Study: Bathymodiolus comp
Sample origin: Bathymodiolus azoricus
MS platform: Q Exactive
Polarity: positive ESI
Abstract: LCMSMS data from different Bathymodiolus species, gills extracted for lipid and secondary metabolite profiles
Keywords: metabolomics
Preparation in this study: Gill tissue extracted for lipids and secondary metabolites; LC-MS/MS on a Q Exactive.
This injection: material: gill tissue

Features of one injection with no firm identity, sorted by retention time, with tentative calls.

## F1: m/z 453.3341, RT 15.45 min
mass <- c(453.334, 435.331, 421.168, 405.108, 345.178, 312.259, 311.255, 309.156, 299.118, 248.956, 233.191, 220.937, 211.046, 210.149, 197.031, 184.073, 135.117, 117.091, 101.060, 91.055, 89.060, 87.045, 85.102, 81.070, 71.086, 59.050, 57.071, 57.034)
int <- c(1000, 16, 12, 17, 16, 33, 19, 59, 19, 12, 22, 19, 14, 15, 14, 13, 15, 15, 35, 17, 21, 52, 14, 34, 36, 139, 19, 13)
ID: Small ions: 135.117 C10H15+, 117.091 C6H13O2+, 101.060 C5H9O2+, 91.055 C7H7+, 89.060 C4H9O2+, 87.045 C4H7O2+, 85.102 C6H13+, 81.070 C6H9+, 71.086 C5H11+, 59.050 C3H7O+, 57.071 C4H9+.

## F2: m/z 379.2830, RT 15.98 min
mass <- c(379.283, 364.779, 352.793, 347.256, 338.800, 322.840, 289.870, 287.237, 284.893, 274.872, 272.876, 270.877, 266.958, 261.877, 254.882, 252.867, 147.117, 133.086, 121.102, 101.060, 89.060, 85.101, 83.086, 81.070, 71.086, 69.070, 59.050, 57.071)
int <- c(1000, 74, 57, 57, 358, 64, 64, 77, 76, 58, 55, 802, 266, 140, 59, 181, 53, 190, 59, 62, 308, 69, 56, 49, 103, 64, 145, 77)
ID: Small ions: 147.117 C11H15+, 133.086 C6H13O3+, 121.102 C9H13+, 101.060 C5H9O2+, 89.060 C4H9O2+, 85.101 C6H13+, 83.086 C6H11+, 81.070 C6H9+, 71.086 C5H11+, 69.070 C5H9+, 59.050 C3H7O+, 57.071 C4H9+.

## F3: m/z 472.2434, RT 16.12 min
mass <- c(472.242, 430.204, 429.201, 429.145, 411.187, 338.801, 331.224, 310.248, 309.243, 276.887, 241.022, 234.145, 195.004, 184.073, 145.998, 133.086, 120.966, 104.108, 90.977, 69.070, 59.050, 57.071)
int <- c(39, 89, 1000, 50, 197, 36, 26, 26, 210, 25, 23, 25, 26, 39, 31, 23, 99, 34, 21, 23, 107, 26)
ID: Tentatively the lipid LPE 16:2 (C21H40NO7P, [M+Na]+). Estimated probability 0.56.
Peak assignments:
472.242 = C21H40NNaO7P+ precursor
429.201 = C19H35NaO7P+ (C2H5N lost)
309.243 = C19H33O3+ (C2H7NNaO4P lost)
59.050 = C3H7O+

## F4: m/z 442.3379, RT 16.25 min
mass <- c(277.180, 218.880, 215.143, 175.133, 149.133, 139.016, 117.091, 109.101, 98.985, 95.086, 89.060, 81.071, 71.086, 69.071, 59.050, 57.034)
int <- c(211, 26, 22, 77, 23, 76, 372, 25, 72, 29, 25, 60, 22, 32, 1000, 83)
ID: Likely PPG (7), CC(O)COC(C)COC(C)COC(C)COC(C)COC(C)COC(C)CO or a close isomer (C21H44O8, [M+NH4]+). Likely class: Organooxygen compounds. Estimated probability 0.90.
Structure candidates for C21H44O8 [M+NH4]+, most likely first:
PPG (7), CC(O)COC(C)COC(C)COC(C)COC(C)COC(C)COC(C)CO (0.33)
CC(O)COCC(C)OCC(C)OCC(C)OCC(C)OCC(C)OCC(C)O (0.06)
something else (0.61)
Peak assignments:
175.133 = C9H19O3+
117.091 = C6H13O2+
81.071 = C6H9+
59.050 = C3H7O+
57.034 = C3H5O+

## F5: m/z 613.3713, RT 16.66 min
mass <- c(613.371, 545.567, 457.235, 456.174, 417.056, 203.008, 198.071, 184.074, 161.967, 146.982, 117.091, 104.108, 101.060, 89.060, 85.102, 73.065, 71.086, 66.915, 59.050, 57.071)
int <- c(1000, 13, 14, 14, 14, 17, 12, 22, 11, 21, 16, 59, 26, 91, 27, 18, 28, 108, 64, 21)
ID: Small ions: 117.091 C6H13O2+, 104.108 C5H14NO+, 101.060 C5H9O2+, 89.060 C4H9O2+, 85.102 C6H13+, 73.065 C4H9O+, 71.086 C5H11+.

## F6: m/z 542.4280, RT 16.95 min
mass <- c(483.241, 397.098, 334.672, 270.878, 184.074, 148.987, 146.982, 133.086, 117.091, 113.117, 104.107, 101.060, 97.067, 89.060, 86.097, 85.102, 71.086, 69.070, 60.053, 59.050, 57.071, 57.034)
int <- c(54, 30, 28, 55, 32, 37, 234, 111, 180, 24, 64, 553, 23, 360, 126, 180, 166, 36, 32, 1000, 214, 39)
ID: Small ions: 133.086 C6H13O3+, 117.091 C6H13O2+, 104.107 C5H14NO+, 101.060 C5H9O2+, 89.060 C4H9O2+, 86.097 C5H12N+, 85.102 C6H13+, 71.086 C5H11+, 59.050 C3H7O+, 57.071 C4H9+.

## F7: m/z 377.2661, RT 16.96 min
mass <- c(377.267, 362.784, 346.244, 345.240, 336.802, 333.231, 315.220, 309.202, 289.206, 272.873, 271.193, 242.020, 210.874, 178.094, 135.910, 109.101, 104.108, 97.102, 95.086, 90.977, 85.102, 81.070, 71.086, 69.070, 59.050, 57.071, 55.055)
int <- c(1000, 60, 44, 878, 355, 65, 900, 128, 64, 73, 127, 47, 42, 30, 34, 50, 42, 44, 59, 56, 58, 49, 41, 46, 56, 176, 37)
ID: Best ion formula, uncertain: C21H38NaO4+. This spectrum alone may not be enough to confirm it.

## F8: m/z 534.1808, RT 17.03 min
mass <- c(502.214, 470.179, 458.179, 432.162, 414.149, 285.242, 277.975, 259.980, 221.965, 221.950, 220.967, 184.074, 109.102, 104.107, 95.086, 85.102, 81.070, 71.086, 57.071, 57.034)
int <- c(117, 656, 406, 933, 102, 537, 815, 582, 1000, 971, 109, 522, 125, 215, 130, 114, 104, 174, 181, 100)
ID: Small ions: 104.107 C5H14NO+, 95.086 C7H11+, 85.102 C6H13+, 81.070 C6H9+, 71.086 C5H11+.
